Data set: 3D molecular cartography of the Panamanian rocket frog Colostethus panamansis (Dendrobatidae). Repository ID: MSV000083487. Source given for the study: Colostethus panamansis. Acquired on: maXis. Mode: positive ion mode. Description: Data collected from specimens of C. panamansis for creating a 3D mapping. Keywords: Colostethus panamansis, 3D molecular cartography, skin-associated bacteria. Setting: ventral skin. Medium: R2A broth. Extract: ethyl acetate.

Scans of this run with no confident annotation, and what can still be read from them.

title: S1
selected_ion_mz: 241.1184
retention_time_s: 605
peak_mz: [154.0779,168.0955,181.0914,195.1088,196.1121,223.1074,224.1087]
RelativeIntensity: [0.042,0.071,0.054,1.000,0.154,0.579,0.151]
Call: Ion formula probably C11H17N2O4+. Some main peaks are unassigned, so the spectrum may be mixed.

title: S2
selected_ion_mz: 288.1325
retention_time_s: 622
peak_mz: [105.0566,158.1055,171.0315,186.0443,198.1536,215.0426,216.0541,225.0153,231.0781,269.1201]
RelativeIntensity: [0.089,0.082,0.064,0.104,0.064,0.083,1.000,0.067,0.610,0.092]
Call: Tentative formulas, best first: C15H18N3O3+ (69% of fragment height). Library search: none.

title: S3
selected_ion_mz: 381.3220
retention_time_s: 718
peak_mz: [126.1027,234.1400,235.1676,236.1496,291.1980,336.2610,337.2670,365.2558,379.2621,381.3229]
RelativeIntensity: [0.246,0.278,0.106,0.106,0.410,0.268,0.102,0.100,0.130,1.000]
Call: Neutral losses: C2H7N to 336.2610. No formula scored well. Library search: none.

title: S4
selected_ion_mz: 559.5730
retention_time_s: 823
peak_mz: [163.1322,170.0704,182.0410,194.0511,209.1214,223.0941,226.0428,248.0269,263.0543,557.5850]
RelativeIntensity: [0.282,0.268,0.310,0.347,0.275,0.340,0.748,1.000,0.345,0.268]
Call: Fragments with one fitting formula: 163.1322 C8H19O3+. No formula scored well. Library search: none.

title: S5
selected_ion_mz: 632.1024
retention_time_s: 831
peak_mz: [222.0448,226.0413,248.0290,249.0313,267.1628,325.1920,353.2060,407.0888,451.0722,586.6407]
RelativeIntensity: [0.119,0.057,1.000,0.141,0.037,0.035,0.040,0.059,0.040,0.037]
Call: No formula scored well. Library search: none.

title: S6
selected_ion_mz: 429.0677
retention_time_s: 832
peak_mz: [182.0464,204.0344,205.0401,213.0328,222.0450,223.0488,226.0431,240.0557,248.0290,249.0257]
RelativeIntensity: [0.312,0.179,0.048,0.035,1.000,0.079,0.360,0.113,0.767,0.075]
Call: Tentative formulas, best first: C18H13N4O9+ (84% of fragment height). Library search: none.

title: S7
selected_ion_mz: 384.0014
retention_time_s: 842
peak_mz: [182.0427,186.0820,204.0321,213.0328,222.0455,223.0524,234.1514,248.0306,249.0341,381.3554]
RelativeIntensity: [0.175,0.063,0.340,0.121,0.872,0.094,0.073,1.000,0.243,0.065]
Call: No formula scored well. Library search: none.
